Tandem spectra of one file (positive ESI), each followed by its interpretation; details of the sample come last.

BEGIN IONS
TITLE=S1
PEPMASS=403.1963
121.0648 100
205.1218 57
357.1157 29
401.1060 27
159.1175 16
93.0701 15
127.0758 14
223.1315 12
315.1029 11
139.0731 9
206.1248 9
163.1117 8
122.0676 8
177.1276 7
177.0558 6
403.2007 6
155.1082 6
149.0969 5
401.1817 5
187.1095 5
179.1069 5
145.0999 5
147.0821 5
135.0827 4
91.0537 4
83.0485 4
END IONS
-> Likely formula C19H30O9 ([M+H]+, ion C19H31O9+). Estimated probability 0.79. It comes off at 1.6 min.
Peak assignments: 83.0485 C5H7O+; 91.0537 C7H7+; 93.0701 C7H9+; 121.0648 C8H9O+; 127.0758 C7H11O2+; 159.1175 C12H15+; 163.1117 C11H15O+; 177.1276 C12H17O+; 179.1069 C11H15O2+; 205.1218 C13H17O2+

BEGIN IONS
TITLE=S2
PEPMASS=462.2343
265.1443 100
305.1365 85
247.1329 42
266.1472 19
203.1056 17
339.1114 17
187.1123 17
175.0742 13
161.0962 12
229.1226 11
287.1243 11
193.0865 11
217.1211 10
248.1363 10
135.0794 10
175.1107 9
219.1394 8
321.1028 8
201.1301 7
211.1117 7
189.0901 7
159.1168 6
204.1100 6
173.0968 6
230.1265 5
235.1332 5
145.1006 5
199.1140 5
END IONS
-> Likely formula C21H32O10 ([M+NH4]+, ion C21H36NO10+). It comes off at 1.6 min.

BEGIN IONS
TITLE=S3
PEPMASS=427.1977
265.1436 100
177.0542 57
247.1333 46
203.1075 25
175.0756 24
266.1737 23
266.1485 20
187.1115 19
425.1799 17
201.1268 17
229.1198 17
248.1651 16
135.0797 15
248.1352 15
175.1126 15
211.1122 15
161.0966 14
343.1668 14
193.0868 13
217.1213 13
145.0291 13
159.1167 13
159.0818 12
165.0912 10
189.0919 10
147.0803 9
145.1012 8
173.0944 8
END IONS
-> Best ion formula, uncertain: C21H31O9+. This scan alone may not settle the call. Estimated probability 0.69. It comes off at 1.6 min.
Peak assignments: 135.0797 C9H11O+; 145.0291 C9H5O2+; 145.1012 C11H13+; 147.0803 C10H11O+; 159.1167 C12H15+; 161.0966 C11H13O+; 165.0912 C10H13O2+; 175.0756 C11H11O2+; 177.0542 C10H9O3+; 187.1115 C13H15O+; 201.1268 C14H17O+; 211.1122 C15H15O+; 217.1213 C14H17O2+; 247.1333 C15H19O3+; 265.1436 C15H21O4+

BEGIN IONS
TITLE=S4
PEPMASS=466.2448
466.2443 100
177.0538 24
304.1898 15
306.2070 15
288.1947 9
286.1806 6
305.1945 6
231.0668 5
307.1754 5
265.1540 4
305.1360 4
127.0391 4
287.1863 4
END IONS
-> Losses from the precursor: C6H10O5 to 304.1898, C6H12O6 to 286.1806. Low-mass fragments fit 127.0391 C6H7O3+. Formula: undetermined. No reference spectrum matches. It comes off at 1.9 min.

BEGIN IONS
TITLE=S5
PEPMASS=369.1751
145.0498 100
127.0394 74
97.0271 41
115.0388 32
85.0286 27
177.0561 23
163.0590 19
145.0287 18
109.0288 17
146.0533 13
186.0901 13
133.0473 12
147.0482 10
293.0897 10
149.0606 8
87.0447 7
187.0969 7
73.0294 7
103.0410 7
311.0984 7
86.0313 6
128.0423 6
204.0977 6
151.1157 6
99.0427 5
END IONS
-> Low-mass fragments fit 127.0394 C6H7O3+, 115.0388 C5H7O3+, 109.0288 C6H5O2+, 85.0286 C4H5O2+. Formula: undetermined. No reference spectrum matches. It comes off at 2.0 min.

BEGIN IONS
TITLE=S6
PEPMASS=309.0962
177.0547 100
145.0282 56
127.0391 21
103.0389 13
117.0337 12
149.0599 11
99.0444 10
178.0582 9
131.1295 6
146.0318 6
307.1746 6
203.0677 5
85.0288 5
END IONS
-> Likely formula C15H16O7 ([M+H]+, ion C15H17O7+). Likely class: Cinnamic acids and derivatives. Estimated probability 0.85. It comes off at 2.0 min.
Peak assignments: 85.0288 C4H5O2+; 99.0444 C5H7O2+; 103.0389 C4H7O3+; 117.0337 C8H5O+; 127.0391 C6H7O3+; 145.0282 C9H5O2+; 149.0599 C9H9O2+; 177.0547 C10H9O3+

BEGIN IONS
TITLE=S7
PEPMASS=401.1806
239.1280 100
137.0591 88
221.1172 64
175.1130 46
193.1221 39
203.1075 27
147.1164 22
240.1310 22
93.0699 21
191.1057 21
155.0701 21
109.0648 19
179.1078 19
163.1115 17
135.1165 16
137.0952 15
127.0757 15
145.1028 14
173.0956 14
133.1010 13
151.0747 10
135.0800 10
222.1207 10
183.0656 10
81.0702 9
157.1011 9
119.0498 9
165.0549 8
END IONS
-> Likely formula C19H28O9 ([M+H]+, ion C19H29O9+). Estimated probability 0.77. It comes off at 2.0 min.
Peak assignments: 81.0702 C6H9+; 93.0699 C7H9+; 109.0648 C7H9O+; 119.0498 C8H7O+; 127.0757 C7H11O2+; 133.1010 C10H13+; 135.0800 C9H11O+; 135.1165 C10H15+; 137.0591 C8H9O2+; 137.0952 C9H13O+; 147.1164 C11H15+; 151.0747 C9H11O2+; 155.0701 C8H11O3+; 157.1011 C12H13+; 163.1115 C11H15O+; 165.0549 C9H9O3+; 173.0956 C12H13O+; 183.0656 C9H11O4+; 191.1057 C12H15O2+; 193.1221 C12H17O2+; 221.1172 C13H17O3+; 239.1280 C13H19O4+

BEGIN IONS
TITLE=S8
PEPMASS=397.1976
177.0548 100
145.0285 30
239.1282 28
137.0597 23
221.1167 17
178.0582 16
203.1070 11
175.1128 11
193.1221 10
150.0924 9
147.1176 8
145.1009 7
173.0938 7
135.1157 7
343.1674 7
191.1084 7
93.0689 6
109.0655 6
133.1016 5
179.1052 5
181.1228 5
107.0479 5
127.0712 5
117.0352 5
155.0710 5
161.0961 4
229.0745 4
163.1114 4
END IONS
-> Low-mass fragments fit 145.1009 C11H13+, 133.1016 C10H13+. Formula: undetermined. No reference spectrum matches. It comes off at 2.2 min.

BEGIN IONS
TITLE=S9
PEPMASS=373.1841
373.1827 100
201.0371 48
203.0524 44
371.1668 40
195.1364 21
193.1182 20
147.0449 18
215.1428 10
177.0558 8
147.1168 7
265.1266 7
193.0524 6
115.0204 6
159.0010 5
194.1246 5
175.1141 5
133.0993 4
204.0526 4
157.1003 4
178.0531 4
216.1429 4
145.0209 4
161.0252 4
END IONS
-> Best ion formula, uncertain: C16H30NaO8+. The call may need more than this one scan. It comes off at 2.2 min.

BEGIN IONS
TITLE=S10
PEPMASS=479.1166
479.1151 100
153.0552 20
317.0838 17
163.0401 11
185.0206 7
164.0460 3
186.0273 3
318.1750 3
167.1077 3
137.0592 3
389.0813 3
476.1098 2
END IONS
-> [M+Na]+ of C20H24O12; probably apiosylskimmin, O=c1ccc2ccc(OC3OC(COC4OCC(O)(CO)C4O)C(O)C(O)C3O)cc2o1 or a near isomer. Likely class: Coumarins and derivatives. This scan alone may not settle the call. Estimated probability 0.80. It comes off at 2.2 min.
Peak assignments: 137.0592 C8H9O2+; 153.0552 C8H9O3+; 185.0206 C9H6NaO3+; 317.0838 C11H18NaO9+; 479.1151 C20H24NaO12+ (precursor)
Structure candidates for C20H24O12 [M+Na]+, most likely first: apiosylskimmin, O=c1ccc2ccc(OC3OC(COC4OCC(O)(CO)C4O)C(O)C(O)C3O)cc2o1 43%; O=c1ccc2ccc(OC3OC(CO)C(O)C(O)C3OC3OCC(O)(CO)C3O)cc2o1 16%; O=c1ccc2ccc(OC3OC(COC4OCC(O)C(O)C4O)C(O)C(O)C3O)cc2o1 6%; other 35%

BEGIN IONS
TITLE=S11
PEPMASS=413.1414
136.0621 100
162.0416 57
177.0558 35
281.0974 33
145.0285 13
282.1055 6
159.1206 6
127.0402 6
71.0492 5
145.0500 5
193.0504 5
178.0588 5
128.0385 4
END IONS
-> [M+H]+ of C15H20N6O8, probably N6-Threonylcarbamoyladenosine, CC(O)C(NC(=O)Nc1ncnc2c1ncn2C1OC(CO)C(O)C1O)C(=O)O. Likely class: Purine nucleosides. Estimated probability 0.72. It comes off at 2.3 min.
Peak assignments: 71.0492 C4H7O+; 136.0621 C5H6N5+ protonated adenine; 145.0285 C9H5O2+; 162.0416 C6H4N5O+; 281.0974 C9H17N2O8+
Structure candidates for C15H20N6O8 [M+H]+, most likely first: N6-Threonylcarbamoyladenosine, CC(O)C(NC(=O)Nc1ncnc2c1ncn2C1OC(CO)C(O)C1O)C(=O)O 72%; other 28%

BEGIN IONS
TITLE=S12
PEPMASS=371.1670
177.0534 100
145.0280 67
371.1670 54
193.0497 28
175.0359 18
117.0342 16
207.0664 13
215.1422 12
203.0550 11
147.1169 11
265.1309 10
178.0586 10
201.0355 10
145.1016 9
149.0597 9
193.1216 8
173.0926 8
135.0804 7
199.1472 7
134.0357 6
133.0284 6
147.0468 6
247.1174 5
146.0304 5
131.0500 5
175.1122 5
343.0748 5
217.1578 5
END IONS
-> Low-mass fragments fit 147.1169 C11H15+, 145.1016 C11H13+, 135.0804 C9H11O+. Formula: undetermined. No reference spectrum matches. It comes off at 2.4 min.

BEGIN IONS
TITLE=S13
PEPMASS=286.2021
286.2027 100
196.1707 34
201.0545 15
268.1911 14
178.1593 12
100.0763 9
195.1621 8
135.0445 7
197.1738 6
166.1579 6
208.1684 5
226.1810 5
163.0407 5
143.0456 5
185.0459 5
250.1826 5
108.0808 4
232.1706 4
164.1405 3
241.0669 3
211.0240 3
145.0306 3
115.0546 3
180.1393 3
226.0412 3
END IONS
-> Losses from the precursor: H2O to 268.1911, 3 H2O to 232.1706, C2H4O2 to 226.1810. Low-mass fragments fit 108.0808 C7H10N+, 100.0763 C5H10NO+. Formula: undetermined. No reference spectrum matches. It comes off at 2.6 min.

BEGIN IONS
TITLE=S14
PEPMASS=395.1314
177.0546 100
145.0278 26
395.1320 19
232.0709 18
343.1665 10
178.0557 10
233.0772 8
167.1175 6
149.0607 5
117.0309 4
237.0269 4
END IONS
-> Best ion formula, uncertain: C15H19N6O7+. This ion alone may not settle the call. Estimated probability 0.51. It comes off at 2.6 min.
Peak assignments: 145.0278 C9H5O2+; 167.1175 C9H15N2O+; 177.0546 C10H9O3+; 232.0709 C11H10N3O3+; 395.1320 C15H19N6O7+ (precursor)

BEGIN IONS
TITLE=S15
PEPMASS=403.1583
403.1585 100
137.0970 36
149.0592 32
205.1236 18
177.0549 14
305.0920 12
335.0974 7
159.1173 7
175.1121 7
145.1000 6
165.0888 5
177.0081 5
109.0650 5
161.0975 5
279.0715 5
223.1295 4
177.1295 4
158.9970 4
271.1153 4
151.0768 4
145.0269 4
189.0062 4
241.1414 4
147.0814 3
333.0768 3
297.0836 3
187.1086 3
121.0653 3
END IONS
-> Losses from the precursor: C5H8O4 to 271.1153. Low-mass fragments fit 159.1173 C12H15+, 121.0653 C8H9O+, 109.0650 C7H9O+. Formula: undetermined. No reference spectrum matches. It comes off at 2.7 min.

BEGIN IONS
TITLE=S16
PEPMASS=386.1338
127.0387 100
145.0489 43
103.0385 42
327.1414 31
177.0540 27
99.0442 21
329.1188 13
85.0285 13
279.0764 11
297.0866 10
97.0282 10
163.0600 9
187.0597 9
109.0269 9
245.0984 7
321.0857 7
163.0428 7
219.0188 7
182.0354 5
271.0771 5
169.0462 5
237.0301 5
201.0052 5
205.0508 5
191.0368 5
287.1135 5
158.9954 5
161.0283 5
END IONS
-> Low-mass fragments fit 163.0600 C6H11O5+, 127.0387 C6H7O3+, 103.0385 C4H7O3+, 99.0442 C5H7O2+, 97.0282 C5H5O2+, 85.0285 C4H5O2+. Formula: undetermined. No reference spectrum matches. It comes off at 2.7 min.

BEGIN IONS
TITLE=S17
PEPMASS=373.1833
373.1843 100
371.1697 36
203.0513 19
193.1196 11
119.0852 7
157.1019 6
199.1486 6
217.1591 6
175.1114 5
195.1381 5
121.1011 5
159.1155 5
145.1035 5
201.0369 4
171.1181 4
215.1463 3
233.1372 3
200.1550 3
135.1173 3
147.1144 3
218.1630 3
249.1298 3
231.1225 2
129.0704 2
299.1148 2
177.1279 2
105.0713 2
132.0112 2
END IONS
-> Likely formula C16H30O8 ([M+Na]+, ion C16H30NaO8+). Estimated probability 0.93. It comes off at 2.8 min.
Peak assignments: 119.0852 C9H11+; 121.1011 C9H13+; 129.0704 C10H9+; 135.1173 C10H15+; 157.1019 C12H13+; 175.1114 C12H15O+; 177.1279 C12H17O+; 193.1196 C10H18NaO2+; 195.1381 C12H19O2+; 199.1486 C15H19+; 201.0369 C6H10NaO6+; 203.0513 C6H12NaO6+; 217.1591 C15H21O+; 231.1225 C11H19O5+; 233.1372 C11H21O5+; 373.1843 C16H30NaO8+ (precursor)

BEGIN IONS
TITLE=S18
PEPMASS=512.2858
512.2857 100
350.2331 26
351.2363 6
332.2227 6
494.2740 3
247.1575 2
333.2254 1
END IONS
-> Likely formula C26H41NO9 ([M+H]+, ion C26H42NO9+). Estimated probability 0.80. It comes off at 2.8 min.
Peak assignments: 332.2227 C20H30NO3+; 350.2331 C20H32NO4+; 494.2740 C26H40NO8+ (H2O lost); 512.2857 C26H42NO9+ (precursor)

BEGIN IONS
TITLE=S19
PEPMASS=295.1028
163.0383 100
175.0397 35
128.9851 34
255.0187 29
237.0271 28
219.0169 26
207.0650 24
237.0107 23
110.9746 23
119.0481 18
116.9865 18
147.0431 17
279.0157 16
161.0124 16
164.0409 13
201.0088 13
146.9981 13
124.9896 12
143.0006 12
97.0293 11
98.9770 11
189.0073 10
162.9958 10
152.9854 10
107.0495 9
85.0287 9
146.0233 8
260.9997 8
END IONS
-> Best ion formula, uncertain: C11H19O9+. This scan alone may not settle the call. Some main peaks are unassigned, so the spectrum may be mixed. It comes off at 2.8 min.

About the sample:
Source given for the study: food metagenome
Instrument: maXis
Study design: Global FoodOmics survey of fruit and vegetable metabolomes from many different foods, extracted with ethanol and profiled by untargeted LC-MS/MS. Each food item is a separate sample, with blanks and a standard mix as controls.
Method: dilution 1x
Extract: ethanol
Data set: GFOP - Food - Plate16 fruit/veg
Accession: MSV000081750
